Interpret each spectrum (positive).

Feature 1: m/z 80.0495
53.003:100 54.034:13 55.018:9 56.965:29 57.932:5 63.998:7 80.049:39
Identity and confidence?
Composition C5H6N+; not identified further. May be an in-source fragment. Much of the strong signal is not assigned to this ion. It comes off at 12.0 min.

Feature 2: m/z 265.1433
52.052:2 53.003:5[C3HO+] 55.055:3 57.070:10[C4H9+] 65.039:4[C5H5+] 79.055:3 91.054:3 98.897:2 121.029:3 123.044:4 135.044:28[C8H7O2+] 153.054:14[C8H9O3+] 167.070:16[C9H11O3+ (loss of C6H10O)] 173.081:2 223.133:100[C13H19O3+ (loss of C2H2O)] 224.136:16
What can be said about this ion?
Ion C15H21O4+, likely [M+H]+ of C15H20O4; structure open. Confidence 0.71. It comes off at 12.0 min.

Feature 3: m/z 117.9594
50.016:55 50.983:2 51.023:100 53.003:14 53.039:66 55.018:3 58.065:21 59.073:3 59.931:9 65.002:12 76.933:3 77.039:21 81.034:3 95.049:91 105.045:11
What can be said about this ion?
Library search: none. Formula: undetermined. It comes off at 12.0 min.

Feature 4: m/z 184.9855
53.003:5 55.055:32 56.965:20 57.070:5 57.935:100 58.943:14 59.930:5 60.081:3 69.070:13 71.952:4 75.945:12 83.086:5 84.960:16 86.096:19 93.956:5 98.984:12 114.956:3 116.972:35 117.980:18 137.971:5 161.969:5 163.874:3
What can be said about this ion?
Reads as inorganic or metal-containing ion. Confidence 0.80. It comes off at 12.0 min.

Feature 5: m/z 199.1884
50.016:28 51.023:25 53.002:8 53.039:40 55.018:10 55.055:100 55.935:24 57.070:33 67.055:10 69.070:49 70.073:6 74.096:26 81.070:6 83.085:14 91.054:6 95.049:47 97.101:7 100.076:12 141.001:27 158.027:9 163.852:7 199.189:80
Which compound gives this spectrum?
Ion C12H24NO+, likely [M+H]+ of C12H23NO; structure open. What was isolated is the M+1 isotope of that ion. Confidence 0.92. It comes off at 12.0 min.

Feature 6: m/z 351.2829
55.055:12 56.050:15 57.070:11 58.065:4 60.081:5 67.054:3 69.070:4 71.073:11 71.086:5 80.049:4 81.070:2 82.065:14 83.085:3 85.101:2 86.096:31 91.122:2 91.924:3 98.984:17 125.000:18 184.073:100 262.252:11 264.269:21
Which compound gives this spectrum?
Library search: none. Formula: undetermined. Low-mass fragments fit 86.096 C5H12N+, 82.065 C5H8N+, 71.086 C5H11+, 60.081 C3H10N+, 57.070 C4H9+, 56.050 C3H6N+, 55.055 C4H7+. It comes off at 12.0 min.

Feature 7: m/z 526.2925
53.039:14[C4H5+] 55.055:7[C4H7+] 62.060:100[C2H8NO+] 67.054:33[C5H7+] 79.054:32[C6H7+] 81.070:8[C6H9+] 91.054:44[C7H7+] 93.070:16[C7H9+] 95.049:13[C6H7O+] 95.086:8[C7H11+] 98.984:15[H4O4P+] 105.070:14[C8H9+] 117.070:8[C9H9+] 119.086:8[C9H11+] 131.086:11[C10H11+] 133.101:5[C10H13+] 145.102:4[C11H13+] 184.074:7[C5H15NO4P+] 345.927:4 385.275:24[C25H37O3+] 508.283:17[C27H43NO6P+ (loss of H2O)] 526.293:76[C27H45NO7P+ precursor]
Annotation?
Ion formula probably C27H45NO7P+. Confidence 0.75. It comes off at 12.0 min.

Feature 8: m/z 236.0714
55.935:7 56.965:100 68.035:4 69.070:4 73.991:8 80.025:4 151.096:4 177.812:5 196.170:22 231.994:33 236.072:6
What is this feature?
Ion formula probably C15H10NO2+. May be an in-source fragment. Much of the strong signal is not assigned to this ion. It comes off at 12.0 min.

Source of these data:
Organism: Homo sapiens
MS platform: Q Exactive
Sample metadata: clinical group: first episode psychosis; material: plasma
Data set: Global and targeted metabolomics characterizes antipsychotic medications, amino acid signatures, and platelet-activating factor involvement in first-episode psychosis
